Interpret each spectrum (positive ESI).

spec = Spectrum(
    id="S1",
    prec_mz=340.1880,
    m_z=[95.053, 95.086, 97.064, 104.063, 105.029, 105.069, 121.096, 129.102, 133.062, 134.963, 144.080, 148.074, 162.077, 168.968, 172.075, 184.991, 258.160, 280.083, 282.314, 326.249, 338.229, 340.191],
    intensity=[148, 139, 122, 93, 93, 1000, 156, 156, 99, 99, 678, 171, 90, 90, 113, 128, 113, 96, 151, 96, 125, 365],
    annotation=["", "C7H11+", "", "", "C5H6NaO+", "", "", "", "", "", "", "", "", "", "", "", "", "", "", "", "", "C16H31NNaO3S+ precursor"]
)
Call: [M+Na]+ of C16H31NO3S; best candidate, uncertain: methyl (2S)-2-(decanoylamino)-4-methylsulfanylbutanoate, CCCCCCCCCC(=O)NC(CCSC)C(=O)OC. Another ion of the same compound would help confirm this. Eluted at 617 s.

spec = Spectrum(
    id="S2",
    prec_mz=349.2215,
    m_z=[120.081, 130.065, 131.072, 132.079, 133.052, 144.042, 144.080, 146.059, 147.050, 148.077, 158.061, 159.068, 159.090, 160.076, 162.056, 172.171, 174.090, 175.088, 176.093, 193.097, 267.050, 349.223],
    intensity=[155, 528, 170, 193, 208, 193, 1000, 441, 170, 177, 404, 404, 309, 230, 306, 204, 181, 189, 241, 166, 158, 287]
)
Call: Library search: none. Tentative formulas, best first: C18H29N4O3+ (score 0.11, explains 90%). Fragments with one fitting formula: 172.171 C10H22NO+. Eluted at 629 s.

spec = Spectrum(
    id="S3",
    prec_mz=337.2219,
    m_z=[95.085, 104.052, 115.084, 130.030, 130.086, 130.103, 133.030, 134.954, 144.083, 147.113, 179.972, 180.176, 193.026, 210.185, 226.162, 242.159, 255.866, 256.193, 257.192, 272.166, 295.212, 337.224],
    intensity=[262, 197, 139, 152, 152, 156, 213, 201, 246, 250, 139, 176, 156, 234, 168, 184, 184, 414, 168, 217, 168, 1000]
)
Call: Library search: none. Formula: undetermined. Losses from the precursor: C2H2O to 295.212. Fragments with one fitting formula: 115.084 C5H11N2O+. Eluted at 632 s.

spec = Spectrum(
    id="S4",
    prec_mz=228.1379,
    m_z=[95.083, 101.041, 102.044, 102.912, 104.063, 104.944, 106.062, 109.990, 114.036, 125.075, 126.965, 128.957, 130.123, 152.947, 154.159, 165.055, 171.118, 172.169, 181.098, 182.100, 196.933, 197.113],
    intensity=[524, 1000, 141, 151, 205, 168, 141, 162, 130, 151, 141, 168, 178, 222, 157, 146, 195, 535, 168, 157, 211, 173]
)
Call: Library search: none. Formula: undetermined. Fragments with one fitting formula: 154.159 C10H20N+. Eluted at 648 s.

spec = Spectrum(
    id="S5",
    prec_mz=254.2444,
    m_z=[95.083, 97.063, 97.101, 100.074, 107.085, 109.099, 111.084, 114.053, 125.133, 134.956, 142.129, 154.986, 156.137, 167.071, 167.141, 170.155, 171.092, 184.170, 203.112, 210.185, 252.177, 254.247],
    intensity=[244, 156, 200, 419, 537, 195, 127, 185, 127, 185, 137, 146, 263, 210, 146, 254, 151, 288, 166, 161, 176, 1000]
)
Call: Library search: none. Tentative formulas, best first: C16H32NO+ (score 0.34, explains 55%). Eluted at 653 s.

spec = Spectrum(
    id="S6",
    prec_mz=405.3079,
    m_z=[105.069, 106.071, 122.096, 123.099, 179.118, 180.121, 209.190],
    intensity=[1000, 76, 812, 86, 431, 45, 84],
    annotation=["C8H9+", "", "C8H12N+", "", "C10H15N2O+", "", "C14H25O+"]
)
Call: C24H41N2O3+; most likely C24H37NO3 as [M+NH4]+. No structure assigned. Eluted at 662 s.

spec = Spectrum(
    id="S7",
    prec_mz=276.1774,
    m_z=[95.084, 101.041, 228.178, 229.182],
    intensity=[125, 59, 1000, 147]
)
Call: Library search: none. Tentative formulas, best first: C17H26NS+ (score 0.86, explains 86%). If right, neutral C17H25NS, [M+H]+. Assuming C17H26NS+: fragment formulas: 101.041 C5H9S+, 95.084 C7H11+. Eluted at 683 s.

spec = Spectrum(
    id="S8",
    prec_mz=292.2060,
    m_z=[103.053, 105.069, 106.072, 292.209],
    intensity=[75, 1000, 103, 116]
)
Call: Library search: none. Tentative formulas, best first: C21H26N+ (score 0.35, explains 70%); C18H30NS+ (score 0.19, explains 78%). Eluted at 723 s.

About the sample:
Species: Photorhabdus or Xenorhabdus
MS platform: impact
Preparation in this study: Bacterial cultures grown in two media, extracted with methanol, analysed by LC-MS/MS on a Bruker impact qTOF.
Run details: extract: methanol; method: Bruker impact qTOF LC-MS/MS; material: bacterial culture extract
Project: PhotoXeno Thai screen
Tags: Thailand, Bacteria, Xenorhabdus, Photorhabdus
